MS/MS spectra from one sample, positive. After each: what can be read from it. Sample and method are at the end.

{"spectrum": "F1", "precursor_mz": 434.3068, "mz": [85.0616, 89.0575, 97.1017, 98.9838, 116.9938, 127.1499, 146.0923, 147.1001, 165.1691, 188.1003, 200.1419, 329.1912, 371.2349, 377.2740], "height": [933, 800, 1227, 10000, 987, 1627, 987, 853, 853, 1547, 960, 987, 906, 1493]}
By mass alone: 97.1017 C7H13+. No formula scored well. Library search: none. RT = 445 s

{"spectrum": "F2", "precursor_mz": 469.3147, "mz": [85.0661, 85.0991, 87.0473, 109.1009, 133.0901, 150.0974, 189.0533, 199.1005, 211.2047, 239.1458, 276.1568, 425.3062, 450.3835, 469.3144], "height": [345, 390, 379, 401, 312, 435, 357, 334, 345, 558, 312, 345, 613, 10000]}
Best ion formula, uncertain: C26H45O7+. This scan alone may not settle the call. RT = 450 s

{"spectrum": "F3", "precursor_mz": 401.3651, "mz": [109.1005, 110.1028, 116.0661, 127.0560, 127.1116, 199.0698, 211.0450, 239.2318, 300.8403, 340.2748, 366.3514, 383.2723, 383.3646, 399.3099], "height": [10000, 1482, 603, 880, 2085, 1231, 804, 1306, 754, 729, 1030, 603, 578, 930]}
Best ion formula, uncertain: C24H49O4+. Another ion of the same compound would help confirm this. RT = 469 s.
Peak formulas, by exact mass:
- 127.1116: C8H15O+
- 109.1005: C8H13+

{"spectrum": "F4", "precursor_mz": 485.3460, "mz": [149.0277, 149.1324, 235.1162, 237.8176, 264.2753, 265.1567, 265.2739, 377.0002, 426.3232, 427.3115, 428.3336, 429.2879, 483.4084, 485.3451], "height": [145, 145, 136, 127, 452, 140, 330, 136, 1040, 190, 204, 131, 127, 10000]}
Best ion formula, uncertain: C27H49O7+. This scan alone may not settle the call. RT = 452 s

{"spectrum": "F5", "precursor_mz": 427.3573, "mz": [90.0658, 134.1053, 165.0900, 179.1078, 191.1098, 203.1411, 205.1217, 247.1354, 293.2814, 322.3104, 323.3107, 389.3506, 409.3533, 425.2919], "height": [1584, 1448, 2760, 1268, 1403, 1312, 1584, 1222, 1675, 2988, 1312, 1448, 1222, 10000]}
Best ion formula, uncertain: C29H47O2+. RT = 446 s

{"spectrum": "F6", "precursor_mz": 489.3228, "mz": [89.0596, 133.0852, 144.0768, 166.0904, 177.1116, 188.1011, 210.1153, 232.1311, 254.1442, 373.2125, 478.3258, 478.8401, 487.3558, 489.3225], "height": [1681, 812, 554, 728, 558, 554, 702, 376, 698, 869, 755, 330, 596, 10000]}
By mass alone: 89.0596 C4H9O2+. Possible markers: 89.0596 (polyethylene glycol unit). No formula scored well. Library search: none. RT = 442 s

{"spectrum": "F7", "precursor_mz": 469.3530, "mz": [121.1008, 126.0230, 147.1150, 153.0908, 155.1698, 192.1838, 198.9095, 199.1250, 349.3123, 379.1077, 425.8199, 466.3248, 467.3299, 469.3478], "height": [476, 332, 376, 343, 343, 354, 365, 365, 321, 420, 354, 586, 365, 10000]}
Best ion formula, uncertain: C27H49O6+. RT = 472 s

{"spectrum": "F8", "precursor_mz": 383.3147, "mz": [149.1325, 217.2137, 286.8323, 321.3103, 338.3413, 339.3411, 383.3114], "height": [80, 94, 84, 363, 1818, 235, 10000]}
Best ion formula, uncertain: C21H44NaO4+. Another ion of the same compound would help confirm this. RT = 460 s

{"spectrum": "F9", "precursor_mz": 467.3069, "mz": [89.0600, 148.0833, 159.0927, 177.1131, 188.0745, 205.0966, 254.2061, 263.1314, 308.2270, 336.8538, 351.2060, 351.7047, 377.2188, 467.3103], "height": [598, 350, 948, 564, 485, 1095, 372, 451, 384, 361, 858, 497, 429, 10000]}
By mass alone: 89.0600 C4H9O2+. Possible markers: 89.0600 (polyethylene glycol unit). No formula scored well. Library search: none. RT = 445 s

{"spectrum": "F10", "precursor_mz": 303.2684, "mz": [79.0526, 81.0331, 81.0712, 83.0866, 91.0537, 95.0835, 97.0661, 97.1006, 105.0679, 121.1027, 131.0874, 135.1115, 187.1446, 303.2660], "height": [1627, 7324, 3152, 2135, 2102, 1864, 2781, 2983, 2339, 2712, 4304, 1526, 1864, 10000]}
Composition C21H35O+; not identified further. This scan alone may not settle the call. RT = 438 s

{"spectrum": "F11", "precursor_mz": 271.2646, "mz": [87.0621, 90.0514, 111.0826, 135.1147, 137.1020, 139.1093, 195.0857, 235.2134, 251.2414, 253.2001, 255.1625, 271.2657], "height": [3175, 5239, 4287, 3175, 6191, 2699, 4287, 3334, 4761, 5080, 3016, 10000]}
Best ion formula, uncertain: C17H35O2+. This scan alone may not settle the call. RT = 472 s

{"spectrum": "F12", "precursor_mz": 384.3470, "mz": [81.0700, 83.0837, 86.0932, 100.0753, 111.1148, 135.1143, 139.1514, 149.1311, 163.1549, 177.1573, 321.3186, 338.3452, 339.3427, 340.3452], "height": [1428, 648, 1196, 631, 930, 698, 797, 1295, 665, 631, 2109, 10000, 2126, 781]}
Composition C23H46NO3+; not identified further. RT = 462 s

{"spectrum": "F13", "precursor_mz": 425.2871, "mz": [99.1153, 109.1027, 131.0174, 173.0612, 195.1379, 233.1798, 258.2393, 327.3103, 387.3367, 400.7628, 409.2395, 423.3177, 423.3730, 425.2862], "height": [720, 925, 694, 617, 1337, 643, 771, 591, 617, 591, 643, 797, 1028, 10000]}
Best ion formula, uncertain: C22H42NaO6+. This scan alone may not settle the call. RT = 450 s

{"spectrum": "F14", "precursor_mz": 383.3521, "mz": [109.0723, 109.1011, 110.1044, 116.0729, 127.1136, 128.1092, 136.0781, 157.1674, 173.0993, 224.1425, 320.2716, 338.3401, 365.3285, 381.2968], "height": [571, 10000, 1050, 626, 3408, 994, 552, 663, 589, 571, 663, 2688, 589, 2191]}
Composition C24H47O3+; not identified further. This scan alone may not settle the call. RT = 468 s.
Peak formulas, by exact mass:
- 109.1011: C8H13+

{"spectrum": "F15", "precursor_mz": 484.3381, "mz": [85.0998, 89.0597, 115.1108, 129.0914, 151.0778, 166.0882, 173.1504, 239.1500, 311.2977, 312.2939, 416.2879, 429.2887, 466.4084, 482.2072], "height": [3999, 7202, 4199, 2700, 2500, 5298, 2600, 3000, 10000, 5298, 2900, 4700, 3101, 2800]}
By mass alone: 129.0914 C7H13O2+, 89.0597 C4H9O2+. Possible markers: 89.0597 (polyethylene glycol unit). No formula scored well. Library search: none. RT = 474 s

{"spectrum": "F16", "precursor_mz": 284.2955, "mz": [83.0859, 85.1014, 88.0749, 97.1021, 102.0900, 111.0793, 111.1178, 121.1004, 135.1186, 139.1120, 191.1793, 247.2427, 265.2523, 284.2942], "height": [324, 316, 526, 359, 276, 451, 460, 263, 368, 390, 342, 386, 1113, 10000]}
Best ion formula, uncertain: C18H38NO+. RT = 461 s

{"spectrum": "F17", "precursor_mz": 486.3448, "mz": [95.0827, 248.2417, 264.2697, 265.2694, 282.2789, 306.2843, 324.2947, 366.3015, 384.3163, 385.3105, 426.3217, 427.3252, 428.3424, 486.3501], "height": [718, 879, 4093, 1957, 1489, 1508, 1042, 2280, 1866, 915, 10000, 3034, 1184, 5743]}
C26H48NO7+; most likely C26H47NO7 as [M+H]+. No structure assigned. This scan alone may not settle the call. RT = 451 s.
Peak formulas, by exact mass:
- 426.3217: C24H44NO5+ loss of C2H4O2
- 366.3015: C22H40NO3+
- 282.2789: C18H36NO+
- 264.2697: C18H34N+
Possible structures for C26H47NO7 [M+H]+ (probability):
- [(2S,3S,4R)-2-acetamido-3,4-diacetyloxyoctadecyl] acetate, CCCCCCCCCCCCCCC(OC(C)=O)C(OC(C)=O)C(COC(C)=O)NC(C)=O, p=0.31
- not listed, p=0.69

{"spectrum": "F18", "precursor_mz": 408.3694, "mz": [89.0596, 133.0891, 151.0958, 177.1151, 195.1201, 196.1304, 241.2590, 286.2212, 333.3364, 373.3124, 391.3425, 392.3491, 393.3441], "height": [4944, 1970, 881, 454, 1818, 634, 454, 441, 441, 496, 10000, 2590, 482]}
Best ion formula, uncertain: C22H50NO5+. This scan alone may not settle the call. RT = 440 s.
Peak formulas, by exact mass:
- 391.3425: C22H47O5+ loss of NH3
- 151.0958: C6H15O4+
Possible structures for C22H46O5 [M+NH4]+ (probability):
- 2-[2-[2-(2-tetradecoxyethoxy)ethoxy]ethoxy]ethanol, CCCCCCCCCCCCCCOCCOCCOCCOCCO, p=0.24
- not listed, p=0.76

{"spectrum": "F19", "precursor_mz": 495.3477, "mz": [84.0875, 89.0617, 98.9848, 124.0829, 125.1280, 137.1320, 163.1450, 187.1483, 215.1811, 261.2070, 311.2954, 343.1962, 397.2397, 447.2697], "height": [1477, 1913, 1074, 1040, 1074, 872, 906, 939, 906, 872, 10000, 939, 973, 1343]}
Best ion formula, uncertain: C32H47O4+. This scan alone may not settle the call. RT = 473 s.
Peak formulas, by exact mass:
- 311.2954: C20H39O2+
- 261.2070: C14H29O4+
- 187.1483: C14H19+
- 137.1320: C10H17+

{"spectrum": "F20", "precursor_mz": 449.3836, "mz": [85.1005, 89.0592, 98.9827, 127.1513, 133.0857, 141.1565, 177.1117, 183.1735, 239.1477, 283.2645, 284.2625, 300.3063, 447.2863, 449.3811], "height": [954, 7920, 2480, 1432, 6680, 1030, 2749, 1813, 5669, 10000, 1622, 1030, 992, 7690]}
C25H53O6+; most likely C25H52O6 as [M+H]+. No structure assigned. This scan alone may not settle the call. RT = 457 s.
Peak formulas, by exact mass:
- 449.3811: C25H53O6+ precursor
- 239.1477: C10H23O6+
- 183.1735: C12H23O+
- 85.1005: C6H13+
Possible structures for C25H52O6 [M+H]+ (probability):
- CCCCCCCCCCCCCCCOCCOCCOCCOCCOCCO, p=0.28
- CCCCCCCCOCCOCCOCCOCCOCCOCCCCCCC, p=0.03
- not listed, p=0.69

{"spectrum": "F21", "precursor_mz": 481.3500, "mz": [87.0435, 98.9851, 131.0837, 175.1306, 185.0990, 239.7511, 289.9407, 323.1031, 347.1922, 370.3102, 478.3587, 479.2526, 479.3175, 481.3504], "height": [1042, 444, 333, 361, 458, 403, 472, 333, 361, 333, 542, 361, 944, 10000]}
Best ion formula, uncertain: C26H50NaO6+. Another ion of the same compound would help confirm this. RT = 463 s

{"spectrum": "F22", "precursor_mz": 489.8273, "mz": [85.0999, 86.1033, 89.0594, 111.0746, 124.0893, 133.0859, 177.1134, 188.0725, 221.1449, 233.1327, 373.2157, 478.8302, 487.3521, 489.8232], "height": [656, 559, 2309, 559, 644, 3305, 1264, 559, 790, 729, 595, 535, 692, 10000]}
By mass alone: 89.0594 C4H9O2+. Possible markers: 89.0594 (polyethylene glycol unit). No formula scored well. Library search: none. RT = 441 s

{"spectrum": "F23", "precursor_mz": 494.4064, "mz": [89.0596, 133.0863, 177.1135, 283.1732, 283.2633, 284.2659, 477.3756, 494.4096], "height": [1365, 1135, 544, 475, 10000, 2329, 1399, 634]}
Composition C26H56NO7+; not identified further. Much of the strong signal is not assigned to this ion. RT = 454 s

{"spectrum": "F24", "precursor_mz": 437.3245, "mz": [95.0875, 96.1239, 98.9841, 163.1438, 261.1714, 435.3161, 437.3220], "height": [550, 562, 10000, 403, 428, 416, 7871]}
Best ion formula, uncertain: C24H46NaO5+. Another ion of the same compound would help confirm this. RT = 463 s

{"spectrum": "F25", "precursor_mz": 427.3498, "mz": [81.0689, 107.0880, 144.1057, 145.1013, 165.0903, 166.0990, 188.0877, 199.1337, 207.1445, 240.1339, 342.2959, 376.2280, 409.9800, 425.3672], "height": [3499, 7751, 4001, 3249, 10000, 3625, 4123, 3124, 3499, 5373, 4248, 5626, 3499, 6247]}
By mass alone: 145.1013 C11H13+, 81.0689 C6H9+. No formula scored well. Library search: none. RT = 447 s

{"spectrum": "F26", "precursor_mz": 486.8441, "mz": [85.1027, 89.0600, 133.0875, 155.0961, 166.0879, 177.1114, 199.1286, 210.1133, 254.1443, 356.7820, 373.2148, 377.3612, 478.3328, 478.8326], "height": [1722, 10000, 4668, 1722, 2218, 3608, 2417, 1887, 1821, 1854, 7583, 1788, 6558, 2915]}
By mass alone: 89.0600 C4H9O2+. Possible markers: 89.0600 (polyethylene glycol unit). No formula scored well. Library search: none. RT = 441 s

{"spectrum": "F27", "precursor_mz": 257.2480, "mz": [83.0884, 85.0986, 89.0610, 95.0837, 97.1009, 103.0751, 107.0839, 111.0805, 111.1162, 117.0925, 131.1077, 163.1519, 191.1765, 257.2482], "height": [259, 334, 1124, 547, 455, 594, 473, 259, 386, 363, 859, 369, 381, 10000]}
Composition C16H33O2+; not identified further. This scan alone may not settle the call. RT = 455 s

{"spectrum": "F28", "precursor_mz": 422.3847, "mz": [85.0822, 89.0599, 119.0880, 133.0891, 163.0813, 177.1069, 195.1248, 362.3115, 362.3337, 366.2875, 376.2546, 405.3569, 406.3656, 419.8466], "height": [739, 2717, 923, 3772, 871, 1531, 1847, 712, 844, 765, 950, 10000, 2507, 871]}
C23H52NO5+; most likely C23H48O5 as [M+NH4]+. No structure assigned. This scan alone may not settle the call. RT = 459 s.
Peak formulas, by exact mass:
- 405.3569: C23H49O5+ loss of NH3
Possible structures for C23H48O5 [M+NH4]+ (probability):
- 2-[2-[2-(2-pentadecoxyethoxy)ethoxy]ethoxy]ethanol, CCCCCCCCCCCCCCCOCCOCCOCCOCCO, p=0.43
- not listed, p=0.57

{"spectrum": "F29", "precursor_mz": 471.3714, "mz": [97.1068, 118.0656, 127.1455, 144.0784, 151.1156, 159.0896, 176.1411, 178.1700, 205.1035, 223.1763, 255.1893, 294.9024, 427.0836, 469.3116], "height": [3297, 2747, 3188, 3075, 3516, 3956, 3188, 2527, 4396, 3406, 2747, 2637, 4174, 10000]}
Best ion formula, uncertain: C27H51O6+. This scan alone may not settle the call. RT = 447 s

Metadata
Sample origin: Homo sapiens
Mass spectrometer: maXis
Study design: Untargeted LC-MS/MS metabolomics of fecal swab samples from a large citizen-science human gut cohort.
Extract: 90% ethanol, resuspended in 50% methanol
Clinical group: unhealthy (not otherwise specified)
Material: feces
Data set: AmericanGut3K dataset
Accession: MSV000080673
